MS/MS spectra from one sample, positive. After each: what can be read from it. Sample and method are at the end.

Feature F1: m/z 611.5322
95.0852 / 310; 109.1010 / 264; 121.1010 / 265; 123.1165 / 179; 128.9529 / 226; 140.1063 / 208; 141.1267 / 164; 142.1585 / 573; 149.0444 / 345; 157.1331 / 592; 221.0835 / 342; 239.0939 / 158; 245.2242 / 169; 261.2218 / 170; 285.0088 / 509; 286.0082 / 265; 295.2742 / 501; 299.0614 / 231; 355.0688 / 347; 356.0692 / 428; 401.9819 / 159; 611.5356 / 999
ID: Low-mass fragments fit 157.1331 C8H17N2O+, 142.1585 C9H20N+, 123.1165 C9H15+, 121.1010 C9H13+, 109.1010 C8H13+, 95.0852 C7H11+. Formula: undetermined. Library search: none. RT 28.4 min.

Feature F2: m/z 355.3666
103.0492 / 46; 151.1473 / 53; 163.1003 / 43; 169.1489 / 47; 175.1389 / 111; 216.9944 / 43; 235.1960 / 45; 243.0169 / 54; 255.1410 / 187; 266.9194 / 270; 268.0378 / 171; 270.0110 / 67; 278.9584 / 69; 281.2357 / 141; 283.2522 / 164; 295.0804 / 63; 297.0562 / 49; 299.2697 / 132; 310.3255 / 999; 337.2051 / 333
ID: Ion formula C22H47N2O+; adduct and structure open. A better scan would help confirm this. RT 29.2 min.

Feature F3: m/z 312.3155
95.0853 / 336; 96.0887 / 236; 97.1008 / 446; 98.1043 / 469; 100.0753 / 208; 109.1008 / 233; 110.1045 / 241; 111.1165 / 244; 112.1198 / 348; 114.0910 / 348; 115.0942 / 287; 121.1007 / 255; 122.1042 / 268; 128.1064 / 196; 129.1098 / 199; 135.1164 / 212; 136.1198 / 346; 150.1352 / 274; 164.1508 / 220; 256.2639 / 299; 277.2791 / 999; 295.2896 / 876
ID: Neutral losses: NH3 to 295.2896, H2O + NH3 to 277.2791. Low-mass fragments fit 111.1165 C8H15+, 109.1008 C8H13+, 100.0753 C5H10NO+, 97.1008 C7H13+, 95.0853 C7H11+. Formula: undetermined. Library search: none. RT 29.2 min.

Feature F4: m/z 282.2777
95.0854 / 42 "C7H11+"; 97.1010 / 63 "C7H13+"; 100.0755 / 27 "C5H10NO+"; 109.1009 / 37 "C8H13+"; 111.0802 / 26 "C7H11O+"; 111.1166 / 48 "C8H15+"; 114.0911 / 60 "C6H12NO+"; 121.1009 / 33 "C9H13+"; 123.1165 / 28 "C9H15+"; 125.0958 / 22 "C8H13O+"; 128.1067 / 49 "C7H14NO+"; 135.1165 / 54 "C10H15+"; 142.1222 / 36 "C8H16NO+"; 149.1321 / 54 "C11H17+"; 156.1379 / 31 "C9H18NO+"; 163.1477 / 39; 170.1536 / 23 "C10H20NO+"; 177.1633 / 29; 184.1690 / 23 "C11H22NO+"; 247.2413 / 229 "C18H31+"; 265.2519 / 242 "C18H33O+"; 282.2784 / 999 "precursor"
ID: Tentatively the lipid FA 18:1 amide (C18H35NO, [M+H]+). RT 28.4 min.

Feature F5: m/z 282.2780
95.0854 / 104 "C7H11+"; 97.1011 / 158 "C7H13+"; 100.0756 / 71 "C5H10NO+"; 109.1010 / 86 "C8H13+"; 111.0803 / 54 "C7H11O+"; 111.1167 / 112 "C8H15+"; 114.0912 / 119 "C6H12NO+"; 121.1010 / 88 "C9H13+"; 123.1166 / 52 "C9H15+"; 125.0959 / 53 "C8H13O+"; 128.1068 / 98 "C7H14NO+"; 135.1166 / 137 "C10H15+"; 139.1114 / 53 "C9H15O+"; 142.1223 / 66 "C8H16NO+"; 149.1323 / 119 "C11H17+"; 156.1380 / 51 "C9H18NO+"; 163.1478 / 83; 177.1635 / 59; 191.1790 / 43; 247.2415 / 387 "C18H31+"; 265.2521 / 341 "C18H33O+"; 282.2787 / 999 "precursor"
ID: Tentatively the lipid FA 18:1 amide (C18H35NO, [M+H]+). RT 29.5 min.

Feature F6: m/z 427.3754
101.0595 / 451 "C5H9O2+"; 111.0437 / 999 "C6H7O2+"; 129.0542 / 623 "C6H9O3+"; 147.0640 / 67 "C6H11O4+"; 269.2106 / 121 "C16H29O3+"; 355.3210 / 43 "C22H43O3+"
ID: Ion C26H51O4+, likely [M+H]+ of C26H50O4; structure open. Class: Fatty Acyls. RT 28.7 min.
Candidates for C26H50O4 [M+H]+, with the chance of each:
  0.21 bis(8-methylnonyl) hexanedioate, CC(C)CCCCCCCOC(=O)CCCCC(=O)OCCCCCCCC(C)C
  0.08 didecyl hexanedioate, CCCCCCCCCCOC(=O)CCCCC(=O)OCCCCCCCCCC
  0.03 bis(5-methyl-2-propan-2-ylhexyl) hexanedioate, CC(C)CCC(COC(=O)CCCCC(=O)OCC(CCC(C)C)C(C)C)C(C)C
  0.68 other

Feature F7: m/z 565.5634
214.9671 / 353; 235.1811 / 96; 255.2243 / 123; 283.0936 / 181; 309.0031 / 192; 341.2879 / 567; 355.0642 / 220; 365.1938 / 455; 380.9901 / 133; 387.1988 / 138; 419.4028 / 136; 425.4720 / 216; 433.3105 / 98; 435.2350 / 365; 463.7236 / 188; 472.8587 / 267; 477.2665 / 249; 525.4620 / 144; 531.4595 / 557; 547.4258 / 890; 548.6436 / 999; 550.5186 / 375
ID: Ion formula C36H73N2O2+; adduct and structure open. A better scan would help confirm this. RT 28.3 min.

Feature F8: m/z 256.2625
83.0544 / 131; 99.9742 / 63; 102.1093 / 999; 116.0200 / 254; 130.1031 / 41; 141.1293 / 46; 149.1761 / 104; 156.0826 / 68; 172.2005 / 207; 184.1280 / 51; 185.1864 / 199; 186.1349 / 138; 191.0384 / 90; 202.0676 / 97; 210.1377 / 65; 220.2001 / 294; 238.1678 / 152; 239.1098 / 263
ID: Best ion formula, uncertain: C16H34NO+. A better scan would help confirm this. RT 28.0 min.

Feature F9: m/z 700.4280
191.1073 / 147; 264.1039 / 52; 325.2459 / 81; 410.2821 / 172 "C30H36N+"; 419.3381 / 77; 452.2933 / 63 "C32H38NO+"; 466.1769 / 48; 482.2493 / 73; 488.2562 / 49; 508.3861 / 42; 532.2350 / 265; 588.0924 / 431; 628.2745 / 58; 638.4388 / 71; 642.3564 / 65; 643.4570 / 97; 644.3905 / 999 "C40H54NO6+"; 656.2750 / 48; 681.5771 / 64
ID: Tentatively Antioxidant TH-1790, Cc1cc(C(C)(C)C)c(O)c(C)c1Cn1c(=O)n(Cc2c(C)cc(C(C)(C)C)c(O)c2C)c(=O)n(Cc2c(C)cc(C(C)(C)C)c(O)c2C)c1=O (C42H57N3O6, [M+H]+). This ion alone may not settle the call. RT 29.0 min.

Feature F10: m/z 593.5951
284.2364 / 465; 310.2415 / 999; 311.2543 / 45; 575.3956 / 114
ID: Best ion formula, uncertain: C38H77N2O2+. A better scan would help confirm this. RT 29.3 min.

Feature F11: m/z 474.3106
250.0621 / 44 "C12H13NO3P+"; 306.1246 / 346 "C16H21NO3P+"; 325.3093 / 163; 362.1870 / 999 "C20H29NO3P+"; 418.2499 / 96 "C24H37NO3P+"
ID: Best ion formula, uncertain: C28H45NO3P+. Class: Benzene and substituted derivatives. A better scan would help confirm this. RT 28.9 min.
Candidates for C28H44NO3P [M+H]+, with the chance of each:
  0.11 CC(C)(C)c1ccc(OP(N)(=O)Oc2ccc(C(C)(C)C)cc2C(C)(C)C)c(C(C)(C)C)c1 (in silico)
  0.89 other

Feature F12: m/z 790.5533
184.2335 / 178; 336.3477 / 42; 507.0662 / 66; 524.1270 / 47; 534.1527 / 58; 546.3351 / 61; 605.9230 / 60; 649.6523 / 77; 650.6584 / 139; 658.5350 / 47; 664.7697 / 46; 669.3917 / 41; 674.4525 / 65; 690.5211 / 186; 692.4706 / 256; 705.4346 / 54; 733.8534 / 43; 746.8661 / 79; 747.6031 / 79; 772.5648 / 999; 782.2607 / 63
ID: Best ion formula, uncertain: C42H81NO10P+. A better scan would help confirm this. RT 28.5 min.

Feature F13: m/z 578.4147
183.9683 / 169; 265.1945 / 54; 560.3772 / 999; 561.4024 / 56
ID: Ion formula C30H61NO7P+; adduct and structure open. A better scan would help confirm this. Some main peaks are unassigned, so the spectrum may be mixed. RT 28.1 min.

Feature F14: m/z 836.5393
651.5165 / 999 "C39H71O7+"; 695.4441 / 113; 738.5253 / 56; 749.5234 / 83; 777.4564 / 220; 793.5438 / 73; 818.7416 / 252
ID: Ion formula C46H79NO10P+; adduct and structure open. Class: Glycerophospholipids. A better scan would help confirm this. RT 29.1 min.

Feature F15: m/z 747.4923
184.0350 / 50; 191.0927 / 59; 192.1487 / 53; 411.3462 / 82 "C25H47O4+"; 463.0657 / 63; 533.2775 / 101; 554.4642 / 42; 589.2988 / 68; 603.5781 / 44; 604.6222 / 68; 606.4273 / 77; 627.5112 / 58; 645.4700 / 208; 646.4592 / 130 "C42H62O5+•"; 649.5184 / 933 "C43H69O4+"; 687.6019 / 40; 689.5071 / 41; 702.2542 / 294; 703.1394 / 78; 711.7314 / 47; 729.5156 / 157; 747.4823 / 999
ID: Tentatively the lipid PA 40:7 (C43H71O8P, [M+H]+). RT 29.1 min.

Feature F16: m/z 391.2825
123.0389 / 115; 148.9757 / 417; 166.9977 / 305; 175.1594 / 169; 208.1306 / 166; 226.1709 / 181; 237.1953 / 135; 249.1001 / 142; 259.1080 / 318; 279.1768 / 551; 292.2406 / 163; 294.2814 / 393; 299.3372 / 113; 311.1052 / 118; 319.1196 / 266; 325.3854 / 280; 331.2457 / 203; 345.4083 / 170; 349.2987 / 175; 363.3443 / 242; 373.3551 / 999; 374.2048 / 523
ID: Ion formula C24H39O4+; adduct and structure open. A better scan would help confirm this. RT 28.0 min.

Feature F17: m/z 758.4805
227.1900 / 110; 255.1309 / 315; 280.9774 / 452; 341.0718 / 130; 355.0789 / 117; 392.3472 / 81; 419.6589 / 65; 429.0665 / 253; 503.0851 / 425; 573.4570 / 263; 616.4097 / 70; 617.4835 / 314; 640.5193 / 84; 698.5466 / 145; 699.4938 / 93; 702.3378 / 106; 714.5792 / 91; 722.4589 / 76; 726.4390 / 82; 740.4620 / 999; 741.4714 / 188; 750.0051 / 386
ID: Best ion formula, uncertain: C44H64N5O6+. This ion alone may not settle the call. RT 29.0 min.

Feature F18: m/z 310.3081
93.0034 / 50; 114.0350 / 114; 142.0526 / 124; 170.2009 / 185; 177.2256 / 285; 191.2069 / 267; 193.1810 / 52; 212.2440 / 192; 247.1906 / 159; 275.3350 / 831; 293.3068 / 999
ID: Best ion formula, uncertain: C20H40NO+. Possibly formed in the source. RT 28.7 min.

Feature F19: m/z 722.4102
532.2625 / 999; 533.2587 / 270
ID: Best ion formula, uncertain: C42H57N3NaO6+. A better scan would help confirm this. RT 29.0 min.

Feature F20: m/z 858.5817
184.0728 / 999 "C5H15NO4P+"; 207.9974 / 102; 858.5827 / 120 "precursor"
ID: Tentatively CCCCCCCCC=CCCCCCCCC(=O)OCC(COP(=O)([O-])OCC[N+](C)(C)C)OC(=O)CCCC=CCC1C(O)CC(O)C1C=CC(O)CCCCC or a related isomer (C46H84NO11P, [M+H]+). RT 29.6 min.

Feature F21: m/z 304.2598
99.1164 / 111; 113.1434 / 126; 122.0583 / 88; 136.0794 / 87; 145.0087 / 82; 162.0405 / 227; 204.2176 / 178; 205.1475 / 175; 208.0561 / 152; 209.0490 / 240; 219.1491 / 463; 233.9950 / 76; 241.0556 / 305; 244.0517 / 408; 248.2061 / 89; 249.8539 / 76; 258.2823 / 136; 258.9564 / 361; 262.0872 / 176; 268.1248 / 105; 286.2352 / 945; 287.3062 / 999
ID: Ion formula C18H35NNaO+; adduct and structure open. This ion alone may not settle the call. RT 28.0 min.

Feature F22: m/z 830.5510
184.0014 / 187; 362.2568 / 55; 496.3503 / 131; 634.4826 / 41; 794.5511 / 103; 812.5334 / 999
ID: Best ion formula, uncertain: C44H81NO11P+. A better scan would help confirm this. RT 28.4 min.

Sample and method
Sample origin: Mus musculus
Mass spectrometer: LTQ Orbitrap Velos
Preparation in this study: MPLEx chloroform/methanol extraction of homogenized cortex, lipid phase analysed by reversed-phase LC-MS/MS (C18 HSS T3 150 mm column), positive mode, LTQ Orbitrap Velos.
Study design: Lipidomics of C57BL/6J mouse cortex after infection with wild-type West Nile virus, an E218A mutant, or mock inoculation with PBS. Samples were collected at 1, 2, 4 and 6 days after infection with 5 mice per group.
Treatment: wild-type West Nile virus
Strain: C57BL/6J
Time: 6 days
Extract: MPLEx chloroform/methanol, lipid phase
Method: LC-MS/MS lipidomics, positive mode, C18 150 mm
Material: brain cortex
Project: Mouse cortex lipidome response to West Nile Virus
